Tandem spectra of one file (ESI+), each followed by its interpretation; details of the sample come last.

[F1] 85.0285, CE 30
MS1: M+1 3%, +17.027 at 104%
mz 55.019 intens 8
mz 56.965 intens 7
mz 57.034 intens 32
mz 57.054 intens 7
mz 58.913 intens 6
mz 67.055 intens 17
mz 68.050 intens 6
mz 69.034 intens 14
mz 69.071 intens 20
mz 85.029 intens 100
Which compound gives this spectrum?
Ion formula probably C4H5O2+. This scan alone may not settle the call. tR 1.2 min.

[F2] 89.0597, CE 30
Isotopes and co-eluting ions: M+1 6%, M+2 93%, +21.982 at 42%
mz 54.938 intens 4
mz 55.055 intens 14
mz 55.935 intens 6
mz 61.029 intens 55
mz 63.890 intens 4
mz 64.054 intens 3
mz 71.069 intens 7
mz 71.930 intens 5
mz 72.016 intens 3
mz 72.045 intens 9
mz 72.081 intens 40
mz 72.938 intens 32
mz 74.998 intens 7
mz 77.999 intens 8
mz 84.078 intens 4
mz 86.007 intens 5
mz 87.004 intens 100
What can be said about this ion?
Composition C4H9O2+; not identified further. This scan alone may not settle the call. Some main peaks are unassigned, so the spectrum may be mixed. tR 1.2 min.

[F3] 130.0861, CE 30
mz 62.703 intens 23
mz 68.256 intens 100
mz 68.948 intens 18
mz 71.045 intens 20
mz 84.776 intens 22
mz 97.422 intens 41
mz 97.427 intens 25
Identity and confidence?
Ion formula probably C6H12NO2+. This scan alone may not settle the call. Some main peaks are unassigned, so the spectrum may be mixed. The spectrum may be mixed. tR 1.2 min.

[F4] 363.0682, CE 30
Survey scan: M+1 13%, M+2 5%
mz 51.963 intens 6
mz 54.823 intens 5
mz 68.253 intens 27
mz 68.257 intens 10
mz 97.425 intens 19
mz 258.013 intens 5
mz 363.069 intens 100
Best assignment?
Composition C12H20KO10+; not identified further. This ion alone may not settle the call. tR 1.2 min.

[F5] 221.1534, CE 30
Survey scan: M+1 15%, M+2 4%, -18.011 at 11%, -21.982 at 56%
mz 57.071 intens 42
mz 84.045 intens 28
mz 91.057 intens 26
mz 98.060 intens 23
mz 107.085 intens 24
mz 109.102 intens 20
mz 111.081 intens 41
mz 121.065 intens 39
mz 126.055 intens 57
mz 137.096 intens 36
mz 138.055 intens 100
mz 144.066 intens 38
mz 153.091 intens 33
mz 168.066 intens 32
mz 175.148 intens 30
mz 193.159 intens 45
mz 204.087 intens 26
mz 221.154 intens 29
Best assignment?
Composition C14H21O2+; not identified further. This scan alone may not settle the call. tR 1.2 min.

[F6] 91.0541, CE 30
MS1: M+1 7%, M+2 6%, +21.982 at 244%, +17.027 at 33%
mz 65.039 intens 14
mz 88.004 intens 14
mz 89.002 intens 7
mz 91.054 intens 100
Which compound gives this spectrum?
Ion formula probably C7H7+. tR 1.2 min.

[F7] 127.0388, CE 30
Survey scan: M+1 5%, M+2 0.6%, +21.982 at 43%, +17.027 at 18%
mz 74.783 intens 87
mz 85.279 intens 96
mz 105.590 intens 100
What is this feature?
Ion formula probably C6H7O3+. This ion alone may not settle the call. Some main peaks are unassigned, so the spectrum may be mixed. tR 1.3 min.

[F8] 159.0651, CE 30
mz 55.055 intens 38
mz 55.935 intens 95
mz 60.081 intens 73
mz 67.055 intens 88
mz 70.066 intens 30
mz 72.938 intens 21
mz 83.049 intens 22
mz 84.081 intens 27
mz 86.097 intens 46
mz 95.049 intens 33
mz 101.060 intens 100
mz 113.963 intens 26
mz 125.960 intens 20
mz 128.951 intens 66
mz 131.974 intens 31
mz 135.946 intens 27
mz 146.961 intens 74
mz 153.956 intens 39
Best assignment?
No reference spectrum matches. Formula: undetermined. Precursor loses CH2O2 + H2O to 95.049. By mass alone: 101.060 C5H9O2+, 95.049 C6H7O+, 83.049 C5H7O+, 67.055 C5H7+, 55.055 C4H7+. The spectrum may be mixed. tR 1.3 min.

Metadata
Instrument: Thermo Scientific Q Exactive Plus
MassIVE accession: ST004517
